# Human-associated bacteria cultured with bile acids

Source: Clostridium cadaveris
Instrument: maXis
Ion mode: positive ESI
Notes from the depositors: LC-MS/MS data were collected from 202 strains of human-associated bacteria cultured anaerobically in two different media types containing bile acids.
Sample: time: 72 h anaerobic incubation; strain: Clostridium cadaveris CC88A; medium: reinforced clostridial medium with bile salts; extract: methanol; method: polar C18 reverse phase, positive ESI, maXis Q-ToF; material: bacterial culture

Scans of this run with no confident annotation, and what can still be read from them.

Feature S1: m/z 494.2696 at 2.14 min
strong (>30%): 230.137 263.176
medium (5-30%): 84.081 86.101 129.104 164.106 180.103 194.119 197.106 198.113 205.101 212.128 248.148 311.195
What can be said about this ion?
By mass alone: 84.081 C5H10N+. Possible markers: 84.081 (lysine or pipecolate immonium).

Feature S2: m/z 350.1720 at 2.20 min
strong (>30%): 116.071 [C5H10NO2+] 136.076 [C8H10NO+]
medium (5-30%): 84.081 [C5H10N+] 86.097 [C5H12N+] 110.071 [C5H8N3+] 120.080 [C8H10N+] 129.101 146.062 147.115 156.076 [C6H10N3O2+] 157.105 181.137 207.115 235.119
What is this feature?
Ion C17H24N3O5+, likely [M+H]+ of C17H23N3O5; structure open.
Possible structures for C17H23N3O5 [M+H]+ (probability): 17% Tyr-Ala-Pro, CC(NC(=O)C(N)Cc1ccc(O)cc1)C(=O)N1CCCC1C(=O)O; 8% Ala-Tyr-Pro, CC(N)C(=O)NC(Cc1ccc(O)cc1)C(=O)N1CCCC1C(=O)O; 75% something else

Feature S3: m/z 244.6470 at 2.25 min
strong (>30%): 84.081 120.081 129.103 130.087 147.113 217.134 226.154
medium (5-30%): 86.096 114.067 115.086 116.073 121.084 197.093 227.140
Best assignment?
No confident match or formula.

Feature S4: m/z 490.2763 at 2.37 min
strong (>30%): 198.113 [C10H16NO3+] 212.128 [C11H18NO3+] 216.124 [C10H18NO4+] 230.139 [C11H20NO4+] 248.149 [C11H22NO5+] 263.176 [C15H23N2O2+] 291.171 311.198 [C16H27N2O4+]
medium (5-30%): 86.096 [C5H12N+] 116.070 [C5H10NO2+] 164.107 [C10H14NO+] 234.134 [C10H20NO5+] 293.186 [C16H25N2O3+] 329.205
Annotation?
Ion C22H40N3O9+, likely [M+H]+ of C22H39N3O9; structure open. Class: Carboxylic acids and derivatives.

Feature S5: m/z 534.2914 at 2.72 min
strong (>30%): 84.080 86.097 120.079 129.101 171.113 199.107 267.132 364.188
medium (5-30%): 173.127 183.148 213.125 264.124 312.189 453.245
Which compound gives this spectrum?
By mass alone: 171.113 C8H15N2O2+, 86.097 C5H12N+. Possible markers: 86.097 (leucine or isoleucine immonium).

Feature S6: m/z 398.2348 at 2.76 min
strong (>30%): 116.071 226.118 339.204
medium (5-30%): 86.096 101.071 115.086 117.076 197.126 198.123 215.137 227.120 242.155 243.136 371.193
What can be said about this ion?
By mass alone: 116.071 C5H10NO2+, 115.086 C5H11N2O+, 101.071 C4H9N2O+, 86.096 C5H12N+. Possible markers: 86.096 (leucine or isoleucine immonium).

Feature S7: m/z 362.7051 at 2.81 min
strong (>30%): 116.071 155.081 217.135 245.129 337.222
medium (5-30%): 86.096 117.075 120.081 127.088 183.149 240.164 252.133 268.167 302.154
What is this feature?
By mass alone: 155.081 C7H11N2O2+, 120.081 C8H10N+, 116.071 C5H10NO2+, 86.096 C5H12N+.

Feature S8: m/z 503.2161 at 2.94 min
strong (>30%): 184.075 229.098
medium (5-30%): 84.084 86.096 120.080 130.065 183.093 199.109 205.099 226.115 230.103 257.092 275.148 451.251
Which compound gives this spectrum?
By mass alone: 130.065 C9H8N+, 86.096 C5H12N+.

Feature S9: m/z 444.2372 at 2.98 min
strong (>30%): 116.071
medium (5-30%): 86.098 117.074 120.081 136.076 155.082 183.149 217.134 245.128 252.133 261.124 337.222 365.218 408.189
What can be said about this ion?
By mass alone: 155.082 C7H11N2O2+, 136.076 C8H10NO+, 120.081 C8H10N+, 116.071 C5H10NO2+. Possible markers: 120.081 (phenylalanine immonium).

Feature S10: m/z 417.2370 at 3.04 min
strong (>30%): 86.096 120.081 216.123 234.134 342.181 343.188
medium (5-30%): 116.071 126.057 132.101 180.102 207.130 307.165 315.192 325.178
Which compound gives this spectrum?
By mass alone: 120.081 C8H10N+, 116.071 C5H10NO2+. Possible markers: 120.081 (phenylalanine immonium).

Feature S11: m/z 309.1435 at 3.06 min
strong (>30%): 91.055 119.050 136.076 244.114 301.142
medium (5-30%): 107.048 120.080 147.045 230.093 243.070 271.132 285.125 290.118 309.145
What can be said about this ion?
By mass alone: 136.076 C8H10NO+, 120.080 C8H10N+. Possible markers: 136.076 (tyrosine immonium).

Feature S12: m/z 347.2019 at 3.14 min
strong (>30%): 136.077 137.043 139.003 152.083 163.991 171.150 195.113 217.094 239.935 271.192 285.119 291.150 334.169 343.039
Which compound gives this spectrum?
By mass alone: 171.150 C9H19N2O+.

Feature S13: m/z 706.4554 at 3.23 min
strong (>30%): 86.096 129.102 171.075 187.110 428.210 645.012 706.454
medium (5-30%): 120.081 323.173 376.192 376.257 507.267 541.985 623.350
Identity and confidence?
By mass alone: 120.081 C8H10N+, 86.096 C5H12N+. Possible markers: 120.081 (phenylalanine immonium), 86.096 (leucine or isoleucine immonium).

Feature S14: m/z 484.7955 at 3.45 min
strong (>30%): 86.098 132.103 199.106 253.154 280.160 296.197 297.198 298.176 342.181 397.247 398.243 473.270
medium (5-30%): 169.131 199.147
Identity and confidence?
By mass alone: 132.103 C6H14NO2+.

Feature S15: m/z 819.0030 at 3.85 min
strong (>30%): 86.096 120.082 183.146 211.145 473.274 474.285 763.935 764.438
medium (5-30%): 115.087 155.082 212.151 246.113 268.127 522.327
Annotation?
By mass alone: 155.082 C7H11N2O2+, 115.087 C5H11N2O+, 86.096 C5H12N+. Possible markers: 86.096 (leucine or isoleucine immonium).

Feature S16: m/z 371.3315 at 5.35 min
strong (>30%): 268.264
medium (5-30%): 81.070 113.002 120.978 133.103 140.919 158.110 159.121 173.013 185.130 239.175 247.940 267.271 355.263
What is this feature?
By mass alone: 81.070 C6H9+.

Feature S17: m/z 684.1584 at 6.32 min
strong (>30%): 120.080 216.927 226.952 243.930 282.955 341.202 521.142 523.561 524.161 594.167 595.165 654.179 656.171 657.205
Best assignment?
By mass alone: 120.080 C8H10N+. Possible markers: 120.080 (phenylalanine immonium).
